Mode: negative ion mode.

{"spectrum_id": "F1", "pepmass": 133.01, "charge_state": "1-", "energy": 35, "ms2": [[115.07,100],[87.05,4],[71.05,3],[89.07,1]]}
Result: Best ion formula, uncertain: C4H5O5-. A better scan would help confirm this. RT 8.2 min.

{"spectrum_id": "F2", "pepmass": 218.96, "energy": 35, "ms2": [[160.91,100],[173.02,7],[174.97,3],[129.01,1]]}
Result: Reads as inorganic or metal-containing ion. (p = 0.65). RT 8.1 min.

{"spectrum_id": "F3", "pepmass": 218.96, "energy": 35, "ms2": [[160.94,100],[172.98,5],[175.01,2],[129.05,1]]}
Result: Composition C8H5Cl2O3-; not identified further. A better scan would help confirm this. RT 8.0 min.

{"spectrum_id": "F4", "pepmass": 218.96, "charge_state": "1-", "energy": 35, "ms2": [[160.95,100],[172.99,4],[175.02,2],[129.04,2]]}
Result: Composition C8H5Cl2O3-; not identified further. A better scan would help confirm this. RT 7.8 min.

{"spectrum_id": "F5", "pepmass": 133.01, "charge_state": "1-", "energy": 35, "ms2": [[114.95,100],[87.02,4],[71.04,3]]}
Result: Best ion formula, uncertain: C4H5O5-. A better scan would help confirm this. RT 8.2 min.

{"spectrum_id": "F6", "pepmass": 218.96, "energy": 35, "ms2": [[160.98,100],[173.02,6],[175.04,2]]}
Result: Reads as inorganic or metal-containing ion. (p = 0.80). RT 8.1 min.

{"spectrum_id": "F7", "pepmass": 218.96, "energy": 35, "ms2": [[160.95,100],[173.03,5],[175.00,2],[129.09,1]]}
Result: Reads as inorganic or metal-containing ion. (p = 0.65). RT 8.1 min.

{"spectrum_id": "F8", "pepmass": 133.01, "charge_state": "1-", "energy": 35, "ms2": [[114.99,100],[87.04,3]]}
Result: Best ion formula, uncertain: C4H5O5-. A better scan would help confirm this. RT 7.8 min.

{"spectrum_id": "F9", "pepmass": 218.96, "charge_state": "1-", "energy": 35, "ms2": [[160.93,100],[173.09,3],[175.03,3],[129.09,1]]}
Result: Composition C8H5Cl2O3-; not identified further. A better scan would help confirm this. RT 7.9 min.

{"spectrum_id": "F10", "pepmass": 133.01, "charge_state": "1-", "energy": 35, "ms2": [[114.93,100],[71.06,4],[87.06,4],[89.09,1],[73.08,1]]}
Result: Best ion formula, uncertain: C4H5O5-. A better scan would help confirm this. RT 7.8 min.

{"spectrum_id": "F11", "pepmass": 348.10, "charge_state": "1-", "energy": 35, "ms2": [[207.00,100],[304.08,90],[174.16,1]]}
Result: Best ion formula, uncertain: C16H18N3O4S-. A better scan would help confirm this. RT 8.1 min.

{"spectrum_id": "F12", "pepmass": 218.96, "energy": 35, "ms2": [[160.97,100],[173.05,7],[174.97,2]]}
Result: Best ion formula, uncertain: C8H5Cl2O3-. A better scan would help confirm this. RT 8.2 min.

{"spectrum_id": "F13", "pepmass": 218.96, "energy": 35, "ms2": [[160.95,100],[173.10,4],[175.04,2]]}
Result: Best ion formula, uncertain: C8H5Cl2O3-. A better scan would help confirm this. RT 8.1 min.

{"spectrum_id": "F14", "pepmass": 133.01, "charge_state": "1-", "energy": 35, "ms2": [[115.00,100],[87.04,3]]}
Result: Best ion formula, uncertain: C4H5O5-. A better scan would help confirm this. (p = 0.88). RT 8.0 min.
Ranked candidates for C4H6O5 [M-H]-: 0.39 Malic acid, O=C(O)CC(O)C(=O)O; 0.05 2,4,4-trihydroxybut-3-enoic acid, O=C(O)C(O)C=C(O)O; 0.56 something else

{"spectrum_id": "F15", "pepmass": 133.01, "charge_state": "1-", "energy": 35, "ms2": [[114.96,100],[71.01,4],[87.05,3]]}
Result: Best ion formula, uncertain: C4H5O5-. A better scan would help confirm this. RT 8.2 min.

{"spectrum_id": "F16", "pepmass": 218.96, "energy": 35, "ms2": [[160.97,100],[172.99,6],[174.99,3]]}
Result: Reads as inorganic or metal-containing ion. A better scan would help confirm this. (p = 0.78). RT 8.2 min.

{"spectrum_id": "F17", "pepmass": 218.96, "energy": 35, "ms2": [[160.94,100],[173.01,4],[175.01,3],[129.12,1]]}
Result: Best ion formula, uncertain: C8H5Cl2O3-. A better scan would help confirm this. RT 8.0 min.

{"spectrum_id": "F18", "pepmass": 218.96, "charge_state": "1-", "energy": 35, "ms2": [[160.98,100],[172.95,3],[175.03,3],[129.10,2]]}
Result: Reads as inorganic or metal-containing ion. (p = 0.65). RT 7.9 min.

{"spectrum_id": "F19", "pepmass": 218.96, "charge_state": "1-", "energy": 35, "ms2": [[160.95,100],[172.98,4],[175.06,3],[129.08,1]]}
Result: Composition C8H5Cl2O3-; not identified further. A better scan would help confirm this. RT 7.9 min.

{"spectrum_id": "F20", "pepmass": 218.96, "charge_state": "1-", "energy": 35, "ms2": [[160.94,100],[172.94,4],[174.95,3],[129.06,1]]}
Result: Reads as inorganic or metal-containing ion. (p = 0.65). RT 7.9 min.

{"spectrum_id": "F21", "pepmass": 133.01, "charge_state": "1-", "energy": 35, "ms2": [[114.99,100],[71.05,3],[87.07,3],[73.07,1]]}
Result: Composition C4H5O5-; not identified further. A better scan would help confirm this. RT 8.1 min.

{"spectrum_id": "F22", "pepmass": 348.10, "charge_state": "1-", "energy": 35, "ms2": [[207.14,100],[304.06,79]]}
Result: Best ion formula, uncertain: C16H18N3O4S-. A better scan would help confirm this. RT 8.1 min.

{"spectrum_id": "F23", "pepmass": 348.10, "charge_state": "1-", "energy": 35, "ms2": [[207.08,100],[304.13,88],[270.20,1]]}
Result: [M-H]- of C16H19N3O4S; a weak lead is Ampicillin, CC1(C)SC2C(NC(=O)C(N)c3ccccc3)C(=O)N2C1C(=O)O or something close to it. A better scan would help confirm this. (p = 0.56). RT 8.0 min.
Ranked candidates for C16H19N3O4S [M-H]-: 0.56 Ampicillin, CC1(C)SC2C(NC(=O)C(N)c3ccccc3)C(=O)N2C1C(=O)O; 0.06 CC1(C)SC2CN(NC(=O)Cc3ccccc3)C(=O)N2C1C(=O)O; 0.06 Penicillin T, CC1(C)SC2C(NC(=O)Cc3ccc(N)cc3)C(=O)N2C1C(=O)O; 0.04 cephradine, CC1=C(C(=O)O)N2C(=O)C(NC(=O)C(N)C3=CCC=CC3)C2SC1; 0.28 something else

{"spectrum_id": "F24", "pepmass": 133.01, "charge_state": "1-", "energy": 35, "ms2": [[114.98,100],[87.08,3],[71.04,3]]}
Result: Composition C4H5O5-; not identified further. A better scan would help confirm this. RT 8.0 min.

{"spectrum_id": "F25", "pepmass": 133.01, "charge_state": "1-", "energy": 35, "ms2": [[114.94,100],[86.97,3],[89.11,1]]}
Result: Best ion formula, uncertain: C4H5O5-. A better scan would help confirm this. RT 7.9 min.

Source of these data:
Listed for the study as a whole: Jatropha curcas, blank sample
Acquired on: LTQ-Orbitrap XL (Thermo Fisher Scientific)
Run details: isolate: KDRI2022_SE15_JC0002; dev stage: stage 2; organism: Jatropha curcas; tissue: fruit
Title: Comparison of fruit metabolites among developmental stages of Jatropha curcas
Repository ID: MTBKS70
